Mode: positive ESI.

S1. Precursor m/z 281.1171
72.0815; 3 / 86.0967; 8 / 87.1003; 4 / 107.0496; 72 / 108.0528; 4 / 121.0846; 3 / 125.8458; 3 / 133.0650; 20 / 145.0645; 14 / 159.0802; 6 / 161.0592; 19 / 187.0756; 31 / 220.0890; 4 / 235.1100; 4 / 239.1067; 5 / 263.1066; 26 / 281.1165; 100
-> Neutral losses: H2O to 263.1066. By mass alone: 107.0496 C7H7O+, 86.0967 C5H12N+. RT = 3.3 min

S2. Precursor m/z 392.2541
70.0657; 3 / 86.0970; 100 (C5H12N+) / 87.1002; 3 / 110.0717; 3 / 120.0812; 6 (C8H10N+) / 149.0239; 4 / 192.8594; 2 / 199.1806; 46 (C11H23N2O+) / 200.1835; 3 / 227.1759; 11 (C12H23N2O2+) / 279.1676; 3
-> Tentatively Leu-Leu-Phe, CC(C)CC(N)C(=O)NC(CC(C)C)C(=O)NC(Cc1ccccc1)C(=O)O or a related isomer (C21H33N3O4, [M+H]+). Class: Polypeptides. RT = 3.3 min.
Structure candidates for C21H33N3O4 [M+H]+, most likely first: Leu-Leu-Phe, CC(C)CC(N)C(=O)NC(CC(C)C)C(=O)NC(Cc1ccccc1)C(=O)O (0.21); Ile-Leu-Phe, CCC(C)C(N)C(=O)NC(CC(C)C)C(=O)NC(Cc1ccccc1)C(=O)O (0.05); Leu-Ile-Phe, CCC(C)C(NC(=O)C(N)CC(C)C)C(=O)NC(Cc1ccccc1)C(=O)O (0.05); Ile-Ile-Phe, CCC(C)C(N)C(=O)NC(C(=O)NC(Cc1ccccc1)C(=O)O)C(C)CC (0.04); other (0.65)

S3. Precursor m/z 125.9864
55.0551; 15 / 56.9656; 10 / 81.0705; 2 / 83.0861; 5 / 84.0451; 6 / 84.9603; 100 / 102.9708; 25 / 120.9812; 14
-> Likely calcium adduct ion: CaC3H4NO2+. RT = 3.3 min

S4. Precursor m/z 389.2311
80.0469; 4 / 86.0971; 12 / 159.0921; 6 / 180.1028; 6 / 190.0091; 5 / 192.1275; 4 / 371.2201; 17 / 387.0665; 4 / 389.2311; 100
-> By mass alone: 159.0921 C10H11N2+, 86.0971 C5H12N+. Often a marker: 159.0921 (tryptophan immonium), 86.0971 (leucine or isoleucine immonium); isomers are possible. RT = 3.3 min

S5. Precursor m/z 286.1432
54.9934; 4 / 61.0251; 4 / 81.9177; 5 / 93.0699; 6 (C7H9+) / 107.0498; 16 (C7H7O+ hydroxybenzyl) / 112.1391; 4 / 115.0534; 5 / 119.0859; 5 (C9H11+) / 121.0650; 100 (C8H9O+ from *CCc1ccc(O)cc1) / 138.0919; 22 (C8H12NO+ from *NCCc1ccc(O)cc1) / 139.1231; 5 / 183.1170; 5 (C14H15+) / 221.7731; 4 / 286.1443; 10 (C17H20NO3+ (precursor))
-> Likely 3-(4-hydroxyphenyl)-N-[2-(4-hydroxyphenyl)ethyl]propanamide, O=C(CCc1ccc(O)cc1)NCCc1ccc(O)cc1 (C17H19NO3, [M+H]+). Class: Phenols. RT = 3.3 min.
Structure candidates for C17H19NO3 [M+H]+, most likely first: 3-(4-hydroxyphenyl)-N-[2-(4-hydroxyphenyl)ethyl]propanamide, O=C(CCc1ccc(O)cc1)NCCc1ccc(O)cc1 (0.71); other (0.29)

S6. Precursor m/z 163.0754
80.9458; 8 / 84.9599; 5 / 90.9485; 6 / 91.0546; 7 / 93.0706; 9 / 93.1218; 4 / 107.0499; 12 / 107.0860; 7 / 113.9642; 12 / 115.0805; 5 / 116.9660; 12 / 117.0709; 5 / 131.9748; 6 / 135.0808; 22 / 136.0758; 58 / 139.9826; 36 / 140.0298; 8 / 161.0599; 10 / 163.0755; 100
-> The ion is C10H11O2+. RT = 3.3 min

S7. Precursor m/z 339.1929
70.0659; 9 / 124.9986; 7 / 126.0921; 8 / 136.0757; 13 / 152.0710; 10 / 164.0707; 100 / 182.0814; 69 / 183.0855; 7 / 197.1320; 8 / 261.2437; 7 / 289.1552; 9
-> The ion is C20H28NaO3+. This ion alone may not settle the call. Much of the strong signal is not assigned to this ion. RT = 3.3 min

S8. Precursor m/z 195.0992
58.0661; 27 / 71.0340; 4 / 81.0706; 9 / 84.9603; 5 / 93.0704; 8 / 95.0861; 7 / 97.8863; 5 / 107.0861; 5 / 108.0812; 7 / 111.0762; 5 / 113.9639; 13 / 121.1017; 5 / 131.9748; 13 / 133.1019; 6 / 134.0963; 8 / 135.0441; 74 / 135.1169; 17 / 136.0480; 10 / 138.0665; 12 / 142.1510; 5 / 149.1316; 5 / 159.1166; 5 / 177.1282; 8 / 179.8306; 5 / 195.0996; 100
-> By mass alone: 138.0665 C6H8N3O+, 95.0861 C7H11+, 81.0706 C6H9+. RT = 3.3 min

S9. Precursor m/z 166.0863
56.9657; 3 / 67.0551; 5 (C5H7+ (loss of C4H5NO2)) / 79.0549; 3 / 81.0705; 5 (C6H9+ (loss of C3H3NO2)) / 82.0754; 2 / 84.9604; 48 / 91.0547; 3 / 93.0705; 5 (C7H9+ (loss of C2H3NO2)) / 95.0861; 14 (C7H11+ (loss of C2HNO2)) / 102.9708; 16 / 103.0544; 4 (C8H7+ (loss of CH5NO2)) / 105.0706; 3 / 107.0495; 4 (C7H7O+ (loss of C2H5NO)) / 107.0861; 6 (C8H11+ (loss of CHNO2)) / 109.0654; 2 / 110.0970; 3 / 115.9644; 3 / 119.0857; 3 / 120.0811; 100 (C8H10N+ (loss of CH2O2)) / 120.9810; 7 / 121.0654; 7 (C8H9O+ (loss of CH3NO)) / 121.0848; 4 / 121.1014; 6 / 124.0762; 7 (C7H10NO+ (loss of C2H2O)) / 124.0864; 3 / 131.0493; 3 / 137.0793; 6 / 137.0960; 4 / 138.0915; 32 (C8H12NO+ (loss of CO)) / 142.9669; 3 / 143.9972; 5 / 147.1169; 6 / 149.0238; 2 / 166.0862; 23 (C9H12NO2+ (precursor))
-> Likely formula C9H11NO2 ([M+H]+, ion C9H12NO2+). RT = 3.4 min.
Structure candidates for C9H11NO2 [M+H]+, most likely first: Phenylalanine, NC(Cc1ccccc1)C(=O)O (0.31); other (0.69)

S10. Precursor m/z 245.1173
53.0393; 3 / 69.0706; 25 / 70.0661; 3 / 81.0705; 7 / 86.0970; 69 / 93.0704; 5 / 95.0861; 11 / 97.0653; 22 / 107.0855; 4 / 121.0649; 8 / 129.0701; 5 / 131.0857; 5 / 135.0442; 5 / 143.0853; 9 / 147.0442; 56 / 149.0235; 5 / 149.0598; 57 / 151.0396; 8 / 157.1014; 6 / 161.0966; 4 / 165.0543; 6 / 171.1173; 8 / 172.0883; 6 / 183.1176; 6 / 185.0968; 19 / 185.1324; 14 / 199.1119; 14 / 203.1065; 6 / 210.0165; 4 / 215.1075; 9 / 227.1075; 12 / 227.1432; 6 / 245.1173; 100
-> Neutral losses: H2O to 227.1075, CH2O to 215.1075, CH2O2 to 199.1119, C2H4O2 to 185.0968. By mass alone: 171.1173 C13H15+, 157.1014 C12H13+, 143.0853 C11H11+, 131.0857 C10H11+, 129.0701 C10H9+, 121.0649 C8H9O+, 107.0855 C8H11+, 97.0653 C6H9O+, 95.0861 C7H11+, 93.0704 C7H9+, 86.0970 C5H12N+, 81.0705 C6H9+. Often a marker: 86.0970 (leucine or isoleucine immonium); isomers are possible. RT = 3.4 min

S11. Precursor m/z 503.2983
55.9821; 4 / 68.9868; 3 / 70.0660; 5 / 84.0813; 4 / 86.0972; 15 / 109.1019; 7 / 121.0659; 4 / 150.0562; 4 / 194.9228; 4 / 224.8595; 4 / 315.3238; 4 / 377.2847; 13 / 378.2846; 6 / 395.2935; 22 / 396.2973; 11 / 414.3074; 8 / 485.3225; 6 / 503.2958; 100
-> By mass alone: 109.1019 C8H13+, 86.0972 C5H12N+, 84.0813 C5H10N+. Often a marker: 86.0972 (leucine or isoleucine immonium), 84.0813 (lysine or pipecolate immonium); isomers are possible. RT = 3.4 min

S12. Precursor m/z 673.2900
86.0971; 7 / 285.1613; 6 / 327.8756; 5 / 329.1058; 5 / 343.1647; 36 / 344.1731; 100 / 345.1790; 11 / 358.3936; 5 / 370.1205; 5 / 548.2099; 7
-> Candidate ion formulas, none certain: C41H41N2O7+, score 0.25. By mass alone: 86.0971 C5H12N+. RT = 3.4 min

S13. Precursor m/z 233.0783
79.0547; 12 (C6H7+) / 81.0657; 5 / 81.0706; 17 (C6H9+) / 92.0975; 5 / 93.0705; 16 (C7H9+) / 95.0861; 10 (C7H11+) / 105.0702; 9 (C8H9+) / 107.0860; 22 (C8H11+) / 117.0706; 5 (C9H9+) / 119.0858; 11 (C9H11+) / 131.0857; 25 (C10H11+) / 133.0646; 7 (C9H9O+) / 145.1011; 32 / 146.8825; 5 / 159.1168; 23 / 169.1012; 15 / 173.0958; 19 / 173.1327; 6 / 187.1122; 17 / 187.1485; 57 / 190.0799; 6 / 215.1067; 10 / 233.0786; 100 (C11H14NaO4+ (precursor))
-> Likely formula C11H14O4 ([M+Na]+, ion C11H14NaO4+). RT = 3.4 min.
Structure candidates for C11H14O4 [M+Na]+, most likely first: COc1ccc(CCC(=O)O)cc1OC (0.13); other (0.87)

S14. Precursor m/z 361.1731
66.0205; 4 / 70.9804; 5 / 95.0859; 6 (C7H11+) / 126.0916; 7 (C7H12NO+) / 141.8887; 4 / 148.0731; 12 (C7H11NNaO+) / 159.1182; 6 / 204.0631; 67 (C9H11NNaO3+) / 225.8736; 5 / 234.1102; 9 (C11H17NNaO3+) / 262.9574; 5 / 361.1724; 100 (C17H26N2NaO5+ (precursor))
-> Tentative composition C17H26N2NaO5+. A better scan would help confirm this. RT = 3.5 min

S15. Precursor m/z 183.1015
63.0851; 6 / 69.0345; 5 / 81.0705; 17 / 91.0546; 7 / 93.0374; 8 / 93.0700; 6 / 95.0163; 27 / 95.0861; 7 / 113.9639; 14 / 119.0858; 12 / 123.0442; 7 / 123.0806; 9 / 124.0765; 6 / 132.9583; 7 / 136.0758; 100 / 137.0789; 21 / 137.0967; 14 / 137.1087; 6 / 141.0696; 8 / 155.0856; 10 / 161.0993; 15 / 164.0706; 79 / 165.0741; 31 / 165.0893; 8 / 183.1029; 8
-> Tentative composition C10H15O3+. Much of the strong signal is not assigned to this ion. RT = 3.5 min

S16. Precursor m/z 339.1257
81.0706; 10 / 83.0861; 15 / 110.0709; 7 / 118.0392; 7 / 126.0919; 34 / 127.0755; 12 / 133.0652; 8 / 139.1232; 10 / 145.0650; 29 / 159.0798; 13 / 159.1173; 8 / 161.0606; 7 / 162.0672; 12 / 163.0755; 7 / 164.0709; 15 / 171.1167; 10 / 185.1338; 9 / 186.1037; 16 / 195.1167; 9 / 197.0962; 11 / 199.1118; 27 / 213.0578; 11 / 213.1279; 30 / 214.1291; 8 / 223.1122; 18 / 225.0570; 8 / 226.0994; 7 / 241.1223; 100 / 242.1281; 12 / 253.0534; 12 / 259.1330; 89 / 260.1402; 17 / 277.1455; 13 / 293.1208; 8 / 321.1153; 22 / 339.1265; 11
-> Neutral losses: H2O to 321.1153. By mass alone: 171.1167 C13H15+, 159.1173 C12H15+, 139.1232 C8H15N2+, 127.0755 C7H11O2+, 126.0919 C7H12NO+, 83.0861 C6H11+, 81.0706 C6H9+. RT = 3.5 min

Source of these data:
Species: Rattus norvegicus
MS platform: Q Exactive
Sample metadata: material: feces; treatment: prebiotic diet (GOS and polydextrose); strain: Sprague Dawley; extract: methanol-water methanol-water (1:1); latitude and longitude as deposited: 42.06 N, 87.67 W; method: C18 reverse phase, positive mode, Q Exactive; sleep: ad libitum; time: time point 4
Project: ONR Primary - Stool and Plasma
